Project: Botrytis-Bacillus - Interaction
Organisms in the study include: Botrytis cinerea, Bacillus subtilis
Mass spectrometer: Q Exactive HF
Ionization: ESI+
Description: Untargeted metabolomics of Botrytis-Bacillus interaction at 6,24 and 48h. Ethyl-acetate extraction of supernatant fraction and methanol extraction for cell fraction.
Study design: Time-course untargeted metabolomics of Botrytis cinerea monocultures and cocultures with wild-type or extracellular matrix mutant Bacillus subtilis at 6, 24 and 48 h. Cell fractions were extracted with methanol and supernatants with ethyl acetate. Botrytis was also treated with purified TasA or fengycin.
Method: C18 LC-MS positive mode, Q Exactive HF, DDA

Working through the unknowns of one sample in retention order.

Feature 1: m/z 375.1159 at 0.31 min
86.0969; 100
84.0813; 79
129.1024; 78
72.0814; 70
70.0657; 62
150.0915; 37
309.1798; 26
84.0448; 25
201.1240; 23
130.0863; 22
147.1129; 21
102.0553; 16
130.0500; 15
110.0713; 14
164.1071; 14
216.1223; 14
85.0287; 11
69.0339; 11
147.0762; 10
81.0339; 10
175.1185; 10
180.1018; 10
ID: Tentative formulas, best first: C16H20N2NaO7+ 0.09. Low-mass fragments fit 164.1071 C10H14NO+, 150.0915 C9H12NO+, 147.1129 C6H15N2O2+, 147.0762 C5H11N2O3+, 130.0863 C6H12NO2+, 130.0500 C5H8NO3+, 129.1024 C6H13N2O+, 110.0713 C5H8N3+, 102.0553 C4H8NO2+, 86.0969 C5H12N+, 85.0287 C4H5O2+, 84.0813 C5H10N+, 84.0448 C4H6NO+, 81.0339 C5H5O+, 72.0814 C4H10N+, 70.0657 C4H8N+, 69.0339 C4H5O+. Possible markers: 86.0969 (leucine or isoleucine immonium), 84.0813 (lysine or pipecolate immonium), 84.0448 (glutamate or glutamine fragment).

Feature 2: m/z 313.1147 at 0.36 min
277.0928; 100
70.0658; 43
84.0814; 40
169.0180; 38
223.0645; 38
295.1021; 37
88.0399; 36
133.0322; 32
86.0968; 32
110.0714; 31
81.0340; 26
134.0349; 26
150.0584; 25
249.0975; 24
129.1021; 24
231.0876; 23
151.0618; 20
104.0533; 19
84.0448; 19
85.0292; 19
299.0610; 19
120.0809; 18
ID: Tentative formulas, best first: C12H17N4O6+ 0.32. Mass differences fit C6H10O5 to 151.0618. Low-mass fragments fit 151.0618 C6H7N4O+, 129.1021 C6H13N2O+, 120.0809 C8H10N+, 110.0714 C5H8N3+, 88.0399 C3H6NO2+, 86.0968 C5H12N+, 84.0814 C5H10N+, 84.0448 C4H6NO+, 81.0340 C5H5O+, 70.0658 C4H8N+. Possible markers: 120.0809 (phenylalanine immonium), 110.0714 (histidine immonium), 86.0968 (leucine or isoleucine immonium).

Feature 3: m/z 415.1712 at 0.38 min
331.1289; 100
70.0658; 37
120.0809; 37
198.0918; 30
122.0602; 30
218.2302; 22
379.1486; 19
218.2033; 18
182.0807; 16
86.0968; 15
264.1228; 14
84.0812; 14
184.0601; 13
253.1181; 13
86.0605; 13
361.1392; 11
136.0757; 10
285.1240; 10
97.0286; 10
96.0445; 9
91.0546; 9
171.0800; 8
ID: Tentative formulas, best first: C18H27N2O9+ 0.42. Mass differences fit 3 H2O to 361.1392, C6H10O5 to 253.1181. Low-mass fragments fit 136.0757 C8H10NO+, 122.0602 C7H8NO+, 120.0809 C8H10N+, 97.0286 C5H5O2+, 96.0445 C5H6NO+, 91.0546 C7H7+, 86.0968 C5H12N+, 86.0605 C4H8NO+, 84.0812 C5H10N+, 70.0658 C4H8N+. Possible markers: 120.0809 (phenylalanine immonium), 70.0658 (proline immonium).

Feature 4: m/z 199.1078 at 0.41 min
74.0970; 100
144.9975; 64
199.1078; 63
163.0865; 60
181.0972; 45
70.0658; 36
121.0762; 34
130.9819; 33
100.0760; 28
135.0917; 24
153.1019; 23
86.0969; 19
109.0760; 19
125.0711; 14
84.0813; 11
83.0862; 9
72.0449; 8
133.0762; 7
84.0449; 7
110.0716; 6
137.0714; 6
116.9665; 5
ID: C9H15N2O3+; most likely C9H14N2O3 as [M+H]+. No structure assigned.
Candidates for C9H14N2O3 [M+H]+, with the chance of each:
  2-Methyl-3-(2',3',4'-trihydroxybutyl)pyrazine, Cc1nccnc1CC(O)C(O)CO, p=0.28
  OCCc1cnc(CCO)c(CO)n1 (in silico), p=0.05
  not listed, p=0.67
Annotated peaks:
  70.0658: C4H8N+
  72.0449: C3H6NO+
  74.0970: C4H12N+
  83.0862: C6H11+
  84.0449: C4H6NO+
  84.0813: C5H10N+
  86.0969: C5H12N+
  100.0760: C5H10NO+ (loss of C4H5NO2)
  109.0760: C6H9N2+ (loss of C3H6O3)
  121.0762: C7H9N2+ (loss of C2H6O3)
  125.0711: C6H9N2O+ (loss of C3H6O2)
  133.0762: C8H9N2+ (loss of CH6O3)
  135.0917: C8H11N2+ (loss of CH2O2 + H2O)
  137.0714: C7H9N2O+ (loss of C2H6O2)
  153.1019: C8H13N2O+ (loss of CH2O2)
  163.0865: C9H11N2O+ (loss of 2 H2O)
  181.0972: C9H13N2O2+ (loss of H2O)
  199.1078: C9H15N2O3+ precursor

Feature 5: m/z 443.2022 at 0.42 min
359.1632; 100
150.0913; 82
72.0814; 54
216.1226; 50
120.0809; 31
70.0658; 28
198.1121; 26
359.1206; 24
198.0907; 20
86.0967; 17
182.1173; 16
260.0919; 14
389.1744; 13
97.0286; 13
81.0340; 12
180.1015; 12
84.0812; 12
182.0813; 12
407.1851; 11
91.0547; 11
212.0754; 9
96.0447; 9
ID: C20H31N2O9+; most likely C20H30N2O9 as [M+H]+. No structure assigned.
Candidates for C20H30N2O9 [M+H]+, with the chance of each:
  CC(C)C(NCC1(O)OCC(O)C(O)C1O)C(=O)NC(Cc1ccc(O)cc1)C(=O)O, p=0.10
  CC(C)C(NCC(=O)C(O)C(O)C(O)CO)C(=O)NC(Cc1ccc(O)cc1)C(=O)O (in silico), p=0.06
  not listed, p=0.84
Annotated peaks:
  70.0658: C4H8N+
  72.0814: C4H10N+
  81.0340: C5H5O+
  84.0812: C5H10N+
  86.0967: C5H12N+
  91.0547: C7H7+
  96.0447: C5H6NO+
  97.0286: C5H5O2+
  120.0809: C8H10N+
  150.0913: C9H12NO+
  180.1015: C10H14NO2+
  182.0813: C9H12NO3+
  182.1173: C10H16NO2+
  198.1121: C10H16NO3+
  216.1226: C10H18NO4+
  359.1206: C15H21NO9+•

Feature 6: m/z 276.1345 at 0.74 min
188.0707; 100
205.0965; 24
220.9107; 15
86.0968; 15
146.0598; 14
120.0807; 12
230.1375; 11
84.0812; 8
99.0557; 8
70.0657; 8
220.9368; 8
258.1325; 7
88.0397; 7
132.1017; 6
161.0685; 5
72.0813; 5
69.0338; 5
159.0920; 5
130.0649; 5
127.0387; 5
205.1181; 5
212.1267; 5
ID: [M+H]+ of C14H17N3O3; a weak lead is Alanyl-tryptophan, CC(N)C(=O)NC(Cc1c[nH]c2ccccc12)C(=O)O or something close to it.
Candidates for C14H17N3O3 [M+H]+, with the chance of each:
  Alanyl-tryptophan, CC(N)C(=O)NC(Cc1c[nH]c2ccccc12)C(=O)O, p=0.69
  not listed, p=0.31
Annotated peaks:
  69.0338: C4H5O+
  70.0657: C4H8N+
  72.0813: C4H10N+
  84.0812: C5H10N+
  86.0968: C5H12N+
  88.0397: C3H6NO2+
  99.0557: C4H7N2O+
  120.0807: C8H10N+
  127.0387: C6H7O3+
  130.0649: C9H8N+
  132.1017: C6H14NO2+
  146.0598: C9H8NO+
  159.0920: C10H11N2+
  188.0707: C11H10NO2+ (loss of C3H8N2O)

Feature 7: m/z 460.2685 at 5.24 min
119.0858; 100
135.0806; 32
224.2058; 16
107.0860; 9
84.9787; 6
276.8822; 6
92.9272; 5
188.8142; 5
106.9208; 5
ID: Ion formula C26H38NO6+; adduct and structure open. This scan alone may not settle the call.
Annotated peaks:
  107.0860: C8H11+
  119.0858: C9H11+
  135.0806: C9H11O+

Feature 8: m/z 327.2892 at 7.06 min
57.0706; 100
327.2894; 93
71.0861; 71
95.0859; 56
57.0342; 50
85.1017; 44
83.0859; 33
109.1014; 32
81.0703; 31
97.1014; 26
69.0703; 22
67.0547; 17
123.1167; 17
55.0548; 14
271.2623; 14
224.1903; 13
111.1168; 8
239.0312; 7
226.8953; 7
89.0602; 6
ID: Tentatively the lipid MG 17:0 (C20H40O4, [M+H-H2O]+).
Annotated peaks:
  55.0548: C4H7+
  57.0342: C3H5O+
  57.0706: C4H9+
  67.0547: C5H7+
  69.0703: C5H9+
  71.0861: C5H11+
  81.0703: C6H9+
  83.0859: C6H11+
  85.1017: C6H13+
  95.0859: C7H11+
  97.1014: C7H13+
  109.1014: C8H13+
  111.1168: C8H15+
  123.1167: C9H15+
  327.2894: C20H39O3+ precursor
